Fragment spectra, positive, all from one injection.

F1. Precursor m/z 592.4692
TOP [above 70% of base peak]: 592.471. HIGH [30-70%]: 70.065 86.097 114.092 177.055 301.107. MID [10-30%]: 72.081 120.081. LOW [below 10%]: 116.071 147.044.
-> Fragments with one fitting formula: 116.071 C5H10NO2+, 86.097 C5H12N+, 72.081 C4H10N+, 70.065 C4H8N+. Often a marker: 86.097 (leucine or isoleucine immonium), 70.065 (proline immonium); isomers are possible. No formula scored well. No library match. It comes off at 3.6 min.

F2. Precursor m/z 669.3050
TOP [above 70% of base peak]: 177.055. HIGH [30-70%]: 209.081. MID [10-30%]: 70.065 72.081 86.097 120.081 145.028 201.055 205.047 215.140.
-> Ion formula probably C35H45N2O11+. A better scan would help confirm this. It comes off at 3.0 min.
Fragment ions: 215.140: C10H19N2O3+; 209.081: C11H13O4+; 201.055: C12H9O3+; 177.055: C10H9O3+; 145.028: C9H5O2+; 86.097: C5H12N+; 72.081: C4H10N+; 70.065: C4H8N+

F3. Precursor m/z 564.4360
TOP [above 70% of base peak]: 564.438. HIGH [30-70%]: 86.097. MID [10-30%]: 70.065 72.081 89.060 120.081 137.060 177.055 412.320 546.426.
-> Ion formula probably C32H58N3O5+. It comes off at 3.4 min.
Fragment ions: 564.438: C32H58N3O5+ precursor; 546.426: C32H56N3O4+ (loss of H2O); 412.320: C22H42N3O4+; 177.055: C10H9O3+; 137.060: C8H9O2+; 86.097: C5H12N+; 72.081: C4H10N+; 70.065: C4H8N+

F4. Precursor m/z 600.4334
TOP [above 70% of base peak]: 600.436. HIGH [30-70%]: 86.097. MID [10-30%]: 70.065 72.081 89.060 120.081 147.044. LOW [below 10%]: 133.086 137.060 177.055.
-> [M+Na]+ of C33H59N3O5; probably N-acetyl-spermidine-CA, CC(=O)NCCCCNCCCNC(=O)CCC(C)C1CCC2C3C(O)CC4CC(O)CCC4(C)C3CC(O)C12C or a near isomer. This ion alone may not settle the call. It comes off at 3.5 min.
Fragment ions: 600.436: C33H59N3NaO5+ precursor; 177.055: C10H9O3+; 147.044: C9H7O2+; 137.060: C8H9O2+; 86.097: C5H12N+; 72.081: C4H10N+; 70.065: C4H8N+

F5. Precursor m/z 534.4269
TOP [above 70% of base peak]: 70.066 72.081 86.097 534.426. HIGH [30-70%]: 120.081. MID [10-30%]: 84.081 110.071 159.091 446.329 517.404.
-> Ion formula probably C31H56N3O4+. It comes off at 2.9 min.
Fragment ions: 534.426: C31H56N3O4+ precursor; 446.329: C27H44NO4+ (loss of C4H12N2); 159.091: C10H11N2+; 110.071: C5H8N3+; 86.097: C5H12N+; 84.081: C5H10N+; 72.081: C4H10N+; 70.066: C4H8N+

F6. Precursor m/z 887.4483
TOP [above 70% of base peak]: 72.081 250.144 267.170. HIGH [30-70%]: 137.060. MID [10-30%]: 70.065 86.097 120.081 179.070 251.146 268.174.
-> Fragments with one fitting formula: 86.097 C5H12N+, 72.081 C4H10N+, 70.065 C4H8N+. Often a marker: 86.097 (leucine or isoleucine immonium), 70.065 (proline immonium); isomers are possible. No formula scored well. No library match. It comes off at 3.5 min.

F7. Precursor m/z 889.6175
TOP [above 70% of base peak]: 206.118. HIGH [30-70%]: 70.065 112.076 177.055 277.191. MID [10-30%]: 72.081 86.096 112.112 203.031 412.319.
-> Fragments with one fitting formula: 112.112 C7H14N+, 86.096 C5H12N+, 72.081 C4H10N+, 70.065 C4H8N+. Often a marker: 86.096 (leucine or isoleucine immonium), 70.065 (proline immonium); isomers are possible. No formula scored well. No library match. It comes off at 3.9 min.

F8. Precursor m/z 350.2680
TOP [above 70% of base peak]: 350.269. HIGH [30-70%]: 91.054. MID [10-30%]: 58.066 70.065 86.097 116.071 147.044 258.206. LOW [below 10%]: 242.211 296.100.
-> Ion formula probably C21H36NO3+. It comes off at 2.8 min.
Fragment ions: 350.269: C21H36NO3+ precursor; 258.206: C14H28NO3+ (loss of C7H8); 242.211: C14H28NO2+; 147.044: C9H7O2+; 116.071: C5H10NO2+; 91.054: C7H7+; 86.097: C5H12N+; 70.065: C4H8N+; 58.066: C3H8N+

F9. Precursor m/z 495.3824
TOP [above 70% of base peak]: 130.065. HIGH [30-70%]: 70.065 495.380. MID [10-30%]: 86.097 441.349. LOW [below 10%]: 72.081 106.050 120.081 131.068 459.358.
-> Ion formula probably C28H51N2O5+. A better scan would help confirm this. It comes off at 3.4 min.
Fragment ions: 495.380: C28H51N2O5+ precursor; 459.358: C28H47N2O3+ (loss of 2 H2O); 441.349: C28H45N2O2+ (loss of 3 H2O); 130.065: C9H8N+; 106.050: C3H8NO3+; 86.097: C5H12N+; 72.081: C4H10N+; 70.065: C4H8N+

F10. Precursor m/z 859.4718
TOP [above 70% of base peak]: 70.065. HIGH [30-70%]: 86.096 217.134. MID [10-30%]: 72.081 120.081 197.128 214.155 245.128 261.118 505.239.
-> Ion C40H63N10O11+, likely [M+H]+ of C40H62N10O11; structure open. It comes off at 2.8 min.
Fragment ions: 245.128: C14H17N2O2+; 217.134: C13H17N2O+; 214.155: C10H20N3O2+; 197.128: C10H17N2O2+; 86.096: C5H12N+; 72.081: C4H10N+; 70.065: C4H8N+

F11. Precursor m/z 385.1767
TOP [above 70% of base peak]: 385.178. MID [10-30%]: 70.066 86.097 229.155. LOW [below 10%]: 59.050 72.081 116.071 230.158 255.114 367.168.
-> Ion formula probably C21H25N2O5+. It comes off at 3.2 min.
Fragment ions: 385.178: C21H25N2O5+ precursor; 255.114: C15H15N2O2+; 116.071: C5H10NO2+; 86.097: C5H12N+; 72.081: C4H10N+; 70.066: C4H8N+; 59.050: C3H7O+

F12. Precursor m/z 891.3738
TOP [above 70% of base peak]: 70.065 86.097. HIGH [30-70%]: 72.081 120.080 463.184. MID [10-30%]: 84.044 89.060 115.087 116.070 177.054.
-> Fragments with one fitting formula: 116.070 C5H10NO2+, 115.087 C5H11N2O+, 89.060 C4H9O2+, 86.097 C5H12N+, 84.044 C4H6NO+, 72.081 C4H10N+, 70.065 C4H8N+. Often a marker: 86.097 (leucine or isoleucine immonium), 70.065 (proline immonium); isomers are possible. No formula scored well. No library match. It comes off at 3.2 min.

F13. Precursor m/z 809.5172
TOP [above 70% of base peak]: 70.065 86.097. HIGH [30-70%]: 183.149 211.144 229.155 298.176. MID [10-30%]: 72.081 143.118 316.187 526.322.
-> Ion C39H69N8O10+, likely [M+H]+ of C39H68N8O10; structure open. A better scan would help confirm this. It comes off at 3.4 min.
Fragment ions: 229.155: C11H21N2O3+; 211.144: C11H19N2O2+; 183.149: C10H19N2O+; 143.118: C7H15N2O+; 86.097: C5H12N+; 72.081: C4H10N+; 70.065: C4H8N+

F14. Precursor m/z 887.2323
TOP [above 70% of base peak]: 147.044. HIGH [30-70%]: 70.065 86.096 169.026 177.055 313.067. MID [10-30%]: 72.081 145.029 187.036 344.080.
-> Fragments with one fitting formula: 86.096 C5H12N+, 72.081 C4H10N+, 70.065 C4H8N+. Often a marker: 86.096 (leucine or isoleucine immonium), 70.065 (proline immonium); isomers are possible. No formula scored well. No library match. It comes off at 4.1 min.

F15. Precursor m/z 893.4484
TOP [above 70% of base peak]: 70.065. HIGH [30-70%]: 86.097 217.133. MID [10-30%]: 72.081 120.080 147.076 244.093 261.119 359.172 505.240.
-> Fragments with one fitting formula: 86.097 C5H12N+, 72.081 C4H10N+, 70.065 C4H8N+. Often a marker: 86.097 (leucine or isoleucine immonium), 70.065 (proline immonium); isomers are possible. No formula scored well. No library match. It comes off at 2.8 min.

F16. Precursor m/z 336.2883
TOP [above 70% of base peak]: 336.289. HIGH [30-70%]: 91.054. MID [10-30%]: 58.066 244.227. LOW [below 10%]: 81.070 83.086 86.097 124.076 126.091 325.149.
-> Ion C21H38NO2+, likely [M]+ of C21H38NO2; structure open. It comes off at 3.2 min.
Fragment ions: 336.289: C21H38NO2+ precursor; 244.227: C14H30NO2+ (loss of C7H8); 126.091: C7H12NO+; 124.076: C7H10NO+; 91.054: C7H7+; 86.097: C5H12N+; 83.086: C6H11+; 81.070: C6H9+; 58.066: C3H8N+
Possible structures for C21H38NO2 [M]+ (probability): C[N+](C)(CCCCCCCCCCC(O)CO)Cc1ccccc1 (in silico), p=0.22; not listed, p=0.78

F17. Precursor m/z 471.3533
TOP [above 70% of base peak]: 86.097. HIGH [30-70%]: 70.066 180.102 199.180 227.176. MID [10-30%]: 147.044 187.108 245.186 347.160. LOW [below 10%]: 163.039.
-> Ion C24H47N4O5+, likely [M+H]+ of C24H46N4O5; structure open. It comes off at 3.2 min.
Fragment ions: 245.186: C12H25N2O3+; 227.176: C12H23N2O2+; 199.180: C11H23N2O+; 187.108: C8H15N2O3+; 180.102: C10H14NO2+; 163.039: C9H7O3+; 147.044: C9H7O2+; 86.097: C5H12N+; 70.066: C4H8N+

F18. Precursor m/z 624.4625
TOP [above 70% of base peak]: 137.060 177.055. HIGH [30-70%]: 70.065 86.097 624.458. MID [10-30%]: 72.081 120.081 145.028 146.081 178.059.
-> Fragments with one fitting formula: 146.081 C6H12NO3+, 86.097 C5H12N+, 72.081 C4H10N+, 70.065 C4H8N+. Often a marker: 86.097 (leucine or isoleucine immonium), 70.065 (proline immonium); isomers are possible. No formula scored well. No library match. It comes off at 3.4 min.

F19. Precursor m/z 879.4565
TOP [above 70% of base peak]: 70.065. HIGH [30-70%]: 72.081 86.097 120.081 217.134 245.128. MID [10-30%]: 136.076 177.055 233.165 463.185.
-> Fragments with one fitting formula: 86.097 C5H12N+, 72.081 C4H10N+, 70.065 C4H8N+. Often a marker: 86.097 (leucine or isoleucine immonium), 70.065 (proline immonium); isomers are possible. No formula scored well. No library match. It comes off at 3.2 min.

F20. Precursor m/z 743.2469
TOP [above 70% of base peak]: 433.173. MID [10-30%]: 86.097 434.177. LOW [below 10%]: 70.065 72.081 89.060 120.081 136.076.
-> Fragments with one fitting formula: 86.097 C5H12N+, 70.065 C4H8N+. No formula scored well. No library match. It comes off at 3.1 min.

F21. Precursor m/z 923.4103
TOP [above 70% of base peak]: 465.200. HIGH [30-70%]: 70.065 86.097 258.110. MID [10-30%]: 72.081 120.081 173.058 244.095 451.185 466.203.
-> Fragments with one fitting formula: 86.097 C5H12N+, 72.081 C4H10N+, 70.065 C4H8N+. Often a marker: 86.097 (leucine or isoleucine immonium), 70.065 (proline immonium); isomers are possible. No formula scored well. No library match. It comes off at 3.3 min.

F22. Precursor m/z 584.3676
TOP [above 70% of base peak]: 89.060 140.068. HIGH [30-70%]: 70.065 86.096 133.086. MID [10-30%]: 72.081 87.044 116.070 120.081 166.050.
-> Fragments with one fitting formula: 116.070 C5H10NO2+, 89.060 C4H9O2+, 87.044 C4H7O2+, 86.096 C5H12N+, 72.081 C4H10N+, 70.065 C4H8N+. Often a marker: 89.060 (polyethylene glycol unit), 86.096 (leucine or isoleucine immonium), 70.065 (proline immonium); isomers are possible. No formula scored well. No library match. It comes off at 2.8 min.

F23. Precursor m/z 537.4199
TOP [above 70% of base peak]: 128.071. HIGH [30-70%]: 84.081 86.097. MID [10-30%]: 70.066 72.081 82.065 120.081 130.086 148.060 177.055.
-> Fragments with one fitting formula: 86.097 C5H12N+, 84.081 C5H10N+, 82.065 C5H8N+, 72.081 C4H10N+, 70.066 C4H8N+. Often a marker: 86.097 (leucine or isoleucine immonium), 84.081 (lysine or pipecolate immonium), 70.066 (proline immonium); isomers are possible. No formula scored well. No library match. It comes off at 3.5 min.

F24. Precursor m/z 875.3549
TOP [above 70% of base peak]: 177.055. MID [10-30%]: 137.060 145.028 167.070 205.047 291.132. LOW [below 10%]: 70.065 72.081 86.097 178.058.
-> Fragments with one fitting formula: 86.097 C5H12N+, 72.081 C4H10N+, 70.065 C4H8N+. No formula scored well. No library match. It comes off at 3.8 min.

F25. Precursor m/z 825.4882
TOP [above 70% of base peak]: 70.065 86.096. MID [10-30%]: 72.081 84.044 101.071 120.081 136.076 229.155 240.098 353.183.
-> Fragments with one fitting formula: 101.071 C4H9N2O+, 86.096 C5H12N+, 84.044 C4H6NO+, 72.081 C4H10N+, 70.065 C4H8N+. Often a marker: 86.096 (leucine or isoleucine immonium), 84.044 (glutamate or glutamine fragment), 70.065 (proline immonium); isomers are possible. No formula scored well. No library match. It comes off at 2.8 min.

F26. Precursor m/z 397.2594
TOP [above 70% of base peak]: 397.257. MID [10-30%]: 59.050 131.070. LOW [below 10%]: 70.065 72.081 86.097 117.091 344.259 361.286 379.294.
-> Fragments with one fitting formula: 86.097 C5H12N+, 72.081 C4H10N+, 70.065 C4H8N+, 59.050 C3H7O+. Often a marker: 86.097 (leucine or isoleucine immonium), 70.065 (proline immonium); isomers are possible. No formula scored well. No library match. It comes off at 3.3 min.

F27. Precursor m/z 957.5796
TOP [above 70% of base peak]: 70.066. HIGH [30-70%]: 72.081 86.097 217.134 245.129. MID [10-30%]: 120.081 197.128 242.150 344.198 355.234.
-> Fragments with one fitting formula: 86.097 C5H12N+, 72.081 C4H10N+, 70.066 C4H8N+. Often a marker: 86.097 (leucine or isoleucine immonium), 70.066 (proline immonium); isomers are possible. No formula scored well. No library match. It comes off at 3.5 min.

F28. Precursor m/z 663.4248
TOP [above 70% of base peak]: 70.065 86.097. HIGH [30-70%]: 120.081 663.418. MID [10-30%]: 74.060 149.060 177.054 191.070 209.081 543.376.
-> Fragments with one fitting formula: 86.097 C5H12N+, 74.060 C3H8NO+, 70.065 C4H8N+. Often a marker: 86.097 (leucine or isoleucine immonium), 70.065 (proline immonium); isomers are possible. No formula scored well. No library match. It comes off at 3.4 min.

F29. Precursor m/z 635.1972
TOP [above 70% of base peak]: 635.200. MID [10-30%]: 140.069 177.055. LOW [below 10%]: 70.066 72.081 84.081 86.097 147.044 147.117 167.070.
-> Fragments with one fitting formula: 147.117 C11H15+, 86.097 C5H12N+, 84.081 C5H10N+, 72.081 C4H10N+, 70.066 C4H8N+. Often a marker: 86.097 (leucine or isoleucine immonium), 84.081 (lysine or pipecolate immonium), 70.066 (proline immonium); isomers are possible. No formula scored well. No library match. It comes off at 4.0 min.

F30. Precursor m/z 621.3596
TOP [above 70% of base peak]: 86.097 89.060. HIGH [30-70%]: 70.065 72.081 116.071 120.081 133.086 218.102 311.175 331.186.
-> Fragments with one fitting formula: 116.071 C5H10NO2+, 89.060 C4H9O2+, 86.097 C5H12N+, 72.081 C4H10N+, 70.065 C4H8N+. Often a marker: 89.060 (polyethylene glycol unit), 86.097 (leucine or isoleucine immonium), 70.065 (proline immonium); isomers are possible. No formula scored well. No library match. It comes off at 3.0 min.

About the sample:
Organism or sample type: Mus musculus
MS platform: Q Exactive
Sample: strain: C57BL/6N; method: C18 UHPLC, Q Exactive, positive mode; material: feces
Study: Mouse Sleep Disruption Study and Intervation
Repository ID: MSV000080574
